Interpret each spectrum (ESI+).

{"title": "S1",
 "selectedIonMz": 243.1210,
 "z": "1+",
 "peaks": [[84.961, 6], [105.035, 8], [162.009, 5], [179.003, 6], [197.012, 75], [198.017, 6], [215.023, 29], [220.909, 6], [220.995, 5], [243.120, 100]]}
No annotation. RT = 2.3 min

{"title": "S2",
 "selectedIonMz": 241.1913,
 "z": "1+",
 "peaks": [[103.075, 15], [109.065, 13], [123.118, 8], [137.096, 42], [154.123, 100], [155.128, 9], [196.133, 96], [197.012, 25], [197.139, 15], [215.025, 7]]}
C13H25N2O2+; most likely C13H21NO2 as [M+NH4]+. No structure assigned. Estimated probability 0.79. RT = 2.4 min.
Fragment ions: 196.133 C11H18NO2+ (C2H7N lost) | 154.123 C9H16NO+ (C4H9NO lost) | 137.096 C9H13O+ | 109.065 C7H9O+ | 103.075 C5H11O2+

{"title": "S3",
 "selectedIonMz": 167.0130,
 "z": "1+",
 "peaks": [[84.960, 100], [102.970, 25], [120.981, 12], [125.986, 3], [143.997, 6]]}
Likely inorganic or metal-containing ion. Estimated probability 0.80. RT = 2.4 min

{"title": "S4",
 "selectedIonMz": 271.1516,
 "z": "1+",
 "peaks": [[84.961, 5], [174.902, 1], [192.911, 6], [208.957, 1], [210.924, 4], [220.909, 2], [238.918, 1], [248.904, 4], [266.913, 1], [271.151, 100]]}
Likely inorganic or metal-containing ion. Estimated probability 0.80. RT = 2.3 min

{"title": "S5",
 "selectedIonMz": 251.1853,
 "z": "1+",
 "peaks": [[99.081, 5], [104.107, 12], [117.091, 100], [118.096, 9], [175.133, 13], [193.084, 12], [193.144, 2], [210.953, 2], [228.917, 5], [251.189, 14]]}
Ion formula probably C12H27O5+. A better scan would help confirm this. Estimated probability 0.79. RT = 2.4 min.
Fragment ions: 175.133 C9H19O3+ (C3H8O2 lost) | 117.091 C6H13O2+ | 99.081 C6H11O+
Possible structures for C12H26O5 [M+H]+ (probability): Tetrapropylene glycol, CC(O)COC(C)COC(C)COC(C)CO, p=0.11 | 2,2'-(Oxydimethanediyl)bis(2-ethylpropane-1,3-diol), CCC(CO)(CO)COCC(CC)(CO)CO, p=0.04 | 3,6,9,12,15-Pentaoxaheptadecane, CCOCCOCCOCCOCCOCC, p=0.04 | not listed, p=0.81

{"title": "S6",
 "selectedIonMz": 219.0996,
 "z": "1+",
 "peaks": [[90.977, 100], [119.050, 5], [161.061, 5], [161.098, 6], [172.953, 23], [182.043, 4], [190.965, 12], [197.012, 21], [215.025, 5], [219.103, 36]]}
Ion formula probably C11H16NaO3+. Another ion of the same compound would help confirm this. Much of the strong signal is not assigned to this ion. RT = 2.5 min

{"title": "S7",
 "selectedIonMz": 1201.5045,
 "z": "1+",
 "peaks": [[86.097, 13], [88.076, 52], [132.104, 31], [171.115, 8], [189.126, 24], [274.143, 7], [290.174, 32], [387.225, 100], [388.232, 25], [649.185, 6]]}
By mass alone: 88.076 C4H10NO+, 86.097 C5H12N+. RT = 2.1 min

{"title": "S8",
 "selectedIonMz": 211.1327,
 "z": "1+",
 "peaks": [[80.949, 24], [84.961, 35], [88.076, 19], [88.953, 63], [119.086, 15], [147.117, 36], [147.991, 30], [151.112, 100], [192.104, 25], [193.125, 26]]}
The ion is C12H19O3+. RT = 2.4 min

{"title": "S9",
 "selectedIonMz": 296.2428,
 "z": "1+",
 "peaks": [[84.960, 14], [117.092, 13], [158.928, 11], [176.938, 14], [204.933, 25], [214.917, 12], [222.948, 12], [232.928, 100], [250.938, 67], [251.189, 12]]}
Likely inorganic or metal-containing ion. A better scan would help confirm this. Estimated probability 0.77. RT = 2.4 min

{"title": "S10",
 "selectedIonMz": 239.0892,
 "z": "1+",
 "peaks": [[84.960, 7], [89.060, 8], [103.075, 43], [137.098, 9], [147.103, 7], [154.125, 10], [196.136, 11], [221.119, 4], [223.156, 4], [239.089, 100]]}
[M+Na]+ of C10H16O5; best candidate, uncertain: Lactone G (AA-DEG), O=C1CCCCC(=O)OCCOCCO1. Another ion of the same compound would help confirm this. Estimated probability 0.58. RT = 2.4 min.
Fragment ions: 239.089 C10H16NaO5+ (precursor) | 103.075 C5H11O2+ | 89.060 C4H9O2+

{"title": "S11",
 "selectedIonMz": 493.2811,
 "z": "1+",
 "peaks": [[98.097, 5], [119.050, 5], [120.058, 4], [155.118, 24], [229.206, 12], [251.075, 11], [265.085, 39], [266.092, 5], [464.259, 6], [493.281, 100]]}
[M+H]+ of C28H36N4O4; a weak lead is O=C1C2c3cc(ccc3OC2c2ccc(O)cc2)C2CC(O)=NCCCN1CCCCNCCCN2 or something close to it. Likely class: 2-arylbenzofuran flavonoids. Estimated probability 0.52. RT = 2.2 min.
Fragment ions: 493.281 C28H37N4O4+ (precursor) | 265.085 C17H13O3+ | 155.118 C8H15N2O+ | 120.058 C8H8O+• | 119.050 C8H7O+ | 98.097 C6H12N+
Possible structures for C28H36N4O4 [M+H]+ (probability): O=C1C2c3cc(ccc3OC2c2ccc(O)cc2)C2CC(O)=NCCCN1CCCCNCCCN2, p=0.35 | O=C1CC2NCCCNCCCCN(CCCN1)C(=O)C=Cc1ccc(O)c(c1)Oc1ccc2cc1, p=0.12 | O=C1CC2NCCCNCCCCN(CCCN1)C(=O)C1c3c(cccc32)OC1c1ccc(O)cc1, p=0.11 | O=C1CC2NCCCCNCCCN(CCCN1)C(=O)C1c3cc2ccc3OC1c1ccc(O)cc1, p=0.06 | not listed, p=0.36

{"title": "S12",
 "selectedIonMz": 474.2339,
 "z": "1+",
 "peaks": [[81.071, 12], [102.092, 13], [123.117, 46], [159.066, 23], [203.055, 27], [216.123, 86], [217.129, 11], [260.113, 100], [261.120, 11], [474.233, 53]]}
Ion formula probably C22H36NO10+. Estimated probability 0.70. RT = 2.3 min.
Fragment ions: 474.233 C22H36NO10+ (precursor) | 260.113 C11H18NO6+ | 216.123 C10H18NO4+ | 203.055 C8H11O6+ | 159.066 C7H11O4+ | 123.117 C9H15+ | 81.071 C6H9+

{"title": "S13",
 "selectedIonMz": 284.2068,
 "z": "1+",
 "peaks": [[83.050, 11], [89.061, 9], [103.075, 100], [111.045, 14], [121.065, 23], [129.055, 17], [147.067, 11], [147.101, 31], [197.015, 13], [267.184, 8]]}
Likely 2,5,8,11,14,17-Hexaoxaoctadecane, COCCOCCOCCOCCOCCOC (C12H26O6, [M+NH4]+). Estimated probability 0.75. RT = 2.2 min.
Fragment ions: 147.101 C7H15O3+ (piece *CCOCCOCCOC) | 129.055 C6H9O3+ | 121.065 C8H9O+ | 103.075 C5H11O2+ (piece *CCOCCOC) | 89.061 C4H9O2+ (piece *COCCOC) | 83.050 C5H7O+
Possible structures for C12H26O6 [M+NH4]+ (probability): 2,5,8,11,14,17-Hexaoxaoctadecane, COCCOCCOCCOCCOCCOC, p=0.75 | not listed, p=0.25

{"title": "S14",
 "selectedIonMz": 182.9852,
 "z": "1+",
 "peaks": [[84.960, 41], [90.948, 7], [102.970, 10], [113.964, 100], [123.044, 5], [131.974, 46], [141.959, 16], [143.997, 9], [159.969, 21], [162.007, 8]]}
Likely inorganic or metal-containing ion. Estimated probability 0.80. RT = 2.3 min

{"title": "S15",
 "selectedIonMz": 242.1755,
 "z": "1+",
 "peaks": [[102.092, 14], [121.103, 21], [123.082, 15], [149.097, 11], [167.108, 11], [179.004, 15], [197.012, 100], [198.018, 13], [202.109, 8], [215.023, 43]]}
Ion formula probably C13H24NO3+. Much of the strong signal is not assigned to this ion. RT = 2.5 min

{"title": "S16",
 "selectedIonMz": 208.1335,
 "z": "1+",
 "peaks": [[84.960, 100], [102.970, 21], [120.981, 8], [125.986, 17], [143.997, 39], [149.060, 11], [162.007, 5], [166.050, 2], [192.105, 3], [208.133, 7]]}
Ion formula probably C12H18NO2+. Much of the strong signal is not assigned to this ion. RT = 2.3 min

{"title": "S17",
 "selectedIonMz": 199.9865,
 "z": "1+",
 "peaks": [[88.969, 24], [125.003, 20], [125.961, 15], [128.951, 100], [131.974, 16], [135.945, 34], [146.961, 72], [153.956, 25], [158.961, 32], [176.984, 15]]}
Likely inorganic or metal-containing ion. Estimated probability 0.80. RT = 2.2 min

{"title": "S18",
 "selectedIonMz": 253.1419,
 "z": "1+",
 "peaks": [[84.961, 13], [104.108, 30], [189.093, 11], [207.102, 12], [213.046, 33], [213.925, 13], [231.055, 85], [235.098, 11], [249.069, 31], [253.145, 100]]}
Ion formula probably C14H21O4+. The call may need more than this one scan. Much of the strong signal is not assigned to this ion. RT = 2.3 min

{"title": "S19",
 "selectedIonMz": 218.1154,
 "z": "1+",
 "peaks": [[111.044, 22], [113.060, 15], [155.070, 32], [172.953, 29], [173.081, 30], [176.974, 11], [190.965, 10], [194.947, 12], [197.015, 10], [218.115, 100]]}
C11H17NNaO2+; most likely C11H17NO2 as [M+Na]+. No structure assigned. Estimated probability 0.76. RT = 2.4 min.
Fragment ions: 218.115 C11H17NNaO2+ (precursor) | 173.081 C9H12NNaO+• | 113.060 C6H9O2+ | 111.044 C6H7O2+

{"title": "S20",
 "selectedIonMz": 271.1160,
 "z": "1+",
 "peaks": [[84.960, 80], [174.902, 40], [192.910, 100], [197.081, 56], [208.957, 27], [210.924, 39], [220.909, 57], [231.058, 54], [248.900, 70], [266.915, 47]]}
Likely inorganic or metal-containing ion. A better scan would help confirm this. Estimated probability 0.78. RT = 2.3 min

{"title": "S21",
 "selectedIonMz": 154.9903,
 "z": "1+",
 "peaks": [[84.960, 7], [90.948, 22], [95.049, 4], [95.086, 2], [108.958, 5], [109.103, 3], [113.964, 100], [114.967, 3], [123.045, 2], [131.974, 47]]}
Likely inorganic or metal-containing ion. Estimated probability 0.80. RT = 2.5 min

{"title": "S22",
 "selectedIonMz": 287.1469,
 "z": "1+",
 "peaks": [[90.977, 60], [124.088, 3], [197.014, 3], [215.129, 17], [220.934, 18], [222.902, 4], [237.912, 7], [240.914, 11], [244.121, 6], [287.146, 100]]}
Ion formula probably C12H24NaO6+. RT = 2.4 min

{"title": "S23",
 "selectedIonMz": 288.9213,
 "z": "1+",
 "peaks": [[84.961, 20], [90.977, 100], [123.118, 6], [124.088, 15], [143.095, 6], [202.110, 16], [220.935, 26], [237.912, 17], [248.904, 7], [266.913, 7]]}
Likely inorganic or metal-containing ion. A better scan would help confirm this. Estimated probability 0.78. RT = 2.3 min

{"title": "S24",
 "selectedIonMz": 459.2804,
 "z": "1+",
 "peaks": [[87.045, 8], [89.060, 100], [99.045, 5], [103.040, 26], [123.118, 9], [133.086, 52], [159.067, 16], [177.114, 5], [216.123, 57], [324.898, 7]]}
Likely decaethylene glycol, OCCOCCOCCOCCOCCOCCOCCOCCOCCOCCO (C20H42O11, [M+H]+). Likely class: Organooxygen compounds. A better scan would help confirm this. Estimated probability 0.70. RT = 2.2 min.
Fragment ions: 133.086 C6H13O3+ (piece *CCOCCOCCO) | 123.118 C9H15+ | 99.045 C5H7O2+ | 89.060 C4H9O2+ (piece *CCOCCO) | 87.045 C4H7O2+
Possible structures for C20H42O11 [M+H]+ (probability): decaethylene glycol, OCCOCCOCCOCCOCCOCCOCCOCCOCCOCCO, p=0.70 | not listed, p=0.30

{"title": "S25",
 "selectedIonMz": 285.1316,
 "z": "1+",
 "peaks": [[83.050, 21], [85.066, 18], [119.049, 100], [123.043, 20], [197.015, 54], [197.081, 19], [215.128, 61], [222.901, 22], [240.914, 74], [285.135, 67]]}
Ion formula probably C14H21O6+. A better scan would help confirm this. Estimated probability 0.62. RT = 2.5 min.
Fragment ions: 285.135 C14H21O6+ (precursor) | 215.128 C11H19O4+ (C3H2O2 lost) | 197.081 C10H13O4+ (C4H8O2 lost) | 123.043 C7H7O2+ | 119.049 C8H7O+ | 85.066 C5H9O+ | 83.050 C5H7O+

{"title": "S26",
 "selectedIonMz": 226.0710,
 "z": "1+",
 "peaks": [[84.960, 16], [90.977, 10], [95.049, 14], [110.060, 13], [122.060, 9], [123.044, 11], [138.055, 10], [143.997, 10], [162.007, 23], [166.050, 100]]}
C10H12NO5+; most likely C10H11NO5 as [M+H]+. No structure assigned. A better scan would help confirm this. Estimated probability 0.91. RT = 2.4 min.
Fragment ions: 166.050 C8H8NO3+ (C2H4O2 lost) | 138.055 C7H8NO2+ (C3H4O3 lost) | 123.044 C7H7O2+ | 122.060 C7H8NO+ | 110.060 C6H8NO+ | 95.049 C6H7O+

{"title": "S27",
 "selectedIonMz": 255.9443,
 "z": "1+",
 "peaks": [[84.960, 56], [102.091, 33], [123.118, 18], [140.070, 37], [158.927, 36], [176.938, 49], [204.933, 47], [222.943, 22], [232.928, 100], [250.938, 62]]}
Likely inorganic or metal-containing ion. Estimated probability 0.80. RT = 2.5 min

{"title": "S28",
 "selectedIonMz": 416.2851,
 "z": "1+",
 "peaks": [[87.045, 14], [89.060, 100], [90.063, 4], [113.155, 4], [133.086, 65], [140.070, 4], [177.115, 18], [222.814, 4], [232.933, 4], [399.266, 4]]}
C18H42NO9+; most likely C18H38O9 as [M+NH4]+. No structure assigned. Likely class: Organooxygen compounds. Estimated probability 0.80. RT = 2.4 min.
Fragment ions: 177.115 C11H15NO+• | 133.086 C6H13O3+ | 89.060 C4H9O2+ | 87.045 C4H7O2+
Possible structures for C18H38O9 [M+NH4]+ (probability): 3,6,9,12,15,18,21,24-octaoxahexacosan-1-ol, CCOCCOCCOCCOCCOCCOCCOCCOCCO, p=0.41 | not listed, p=0.59

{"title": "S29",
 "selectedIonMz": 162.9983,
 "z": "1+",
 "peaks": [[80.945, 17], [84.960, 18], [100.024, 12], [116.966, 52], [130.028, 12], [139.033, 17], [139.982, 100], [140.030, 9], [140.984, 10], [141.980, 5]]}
Likely inorganic or metal-containing ion. Estimated probability 0.80. RT = 2.3 min

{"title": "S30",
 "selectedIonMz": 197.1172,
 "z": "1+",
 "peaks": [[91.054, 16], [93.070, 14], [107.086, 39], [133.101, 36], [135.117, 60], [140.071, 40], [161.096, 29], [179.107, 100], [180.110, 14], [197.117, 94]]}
Likely Loliolide, CC1(C)CC(O)CC2(C)OC(=O)C=C12 (C11H16O3, [M+H]+). Likely class: Benzofurans. Estimated probability 0.82. RT = 2.5 min.
Fragment ions: 197.117 C11H17O3+ (precursor) | 179.107 C11H15O2+ (H2O lost) | 161.096 C11H13O+ (2 H2O lost) | 135.117 C10H15+ (CH2O3 lost) | 133.101 C10H13+ (CH2O2 + H2O lost) | 107.086 C8H11+ (C3H6O3 lost) | 93.070 C7H9+ | 91.054 C7H7+
Possible structures for C11H16O3 [M+H]+ (probability): Loliolide, CC1(C)CC(O)CC2(C)OC(=O)C=C12, p=0.82 | not listed, p=0.18

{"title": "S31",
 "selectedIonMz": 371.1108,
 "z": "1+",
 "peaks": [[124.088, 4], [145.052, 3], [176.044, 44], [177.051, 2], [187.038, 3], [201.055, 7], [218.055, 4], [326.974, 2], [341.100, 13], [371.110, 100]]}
C18H20NaO7+; most likely C18H20O7 as [M+Na]+. No structure assigned. Estimated probability 0.79. RT = 2.5 min.
Fragment ions: 371.110 C18H20NaO7+ (precursor) | 341.100 C17H18NaO6+ (CH2O lost) | 201.055 C12H9O3+ | 187.038 C11H7O3+ | 176.044 C8H9NaO3+•
Possible structures for C18H20O7 [M+Na]+ (probability): COc1cc(C(=O)COc2c(OC)cccc2OC)cc(OC)c1O, p=0.21 | COc1cc(C(=O)C(CO)Oc2c(OC)cccc2OC)ccc1O (in silico), p=0.06 | not listed, p=0.73

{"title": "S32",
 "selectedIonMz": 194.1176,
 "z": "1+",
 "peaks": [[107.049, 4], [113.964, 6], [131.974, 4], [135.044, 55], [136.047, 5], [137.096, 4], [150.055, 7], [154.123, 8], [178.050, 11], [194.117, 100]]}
C11H16NO2+; most likely C11H15NO2 as [M+H]+. No structure assigned. Estimated probability 0.72. RT = 2.4 min.
Fragment ions: 194.117 C11H16NO2+ (precursor) | 150.055 C8H8NO2+ (C3H8 lost) | 137.096 C9H13O+ (C2H3NO lost) | 135.044 C8H7O2+ (C3H9N lost) | 107.049 C7H7O+ (C4H9NO lost)

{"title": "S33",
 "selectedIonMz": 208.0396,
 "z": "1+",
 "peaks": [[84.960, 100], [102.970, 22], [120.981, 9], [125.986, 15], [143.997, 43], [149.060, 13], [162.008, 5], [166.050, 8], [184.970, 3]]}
Probably not a sample metabolite as such: calcium adduct ion, CaC7H10N3O2+. A better scan would help confirm this. Estimated probability 0.79. RT = 2.2 min

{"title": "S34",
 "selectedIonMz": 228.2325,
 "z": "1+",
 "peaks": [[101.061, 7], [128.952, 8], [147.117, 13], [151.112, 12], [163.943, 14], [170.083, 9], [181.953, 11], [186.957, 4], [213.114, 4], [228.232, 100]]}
Ion formula probably C14H30NO+. A better scan would help confirm this. RT = 2.3 min

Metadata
Sample origin: Zea mays with Bacillus subtilis
MS platform: Q-Exactive
Preparation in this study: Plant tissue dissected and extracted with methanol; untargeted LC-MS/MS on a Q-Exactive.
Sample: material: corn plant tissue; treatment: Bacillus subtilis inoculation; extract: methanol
Data set: Corn-Bacillus Interaction V
Repository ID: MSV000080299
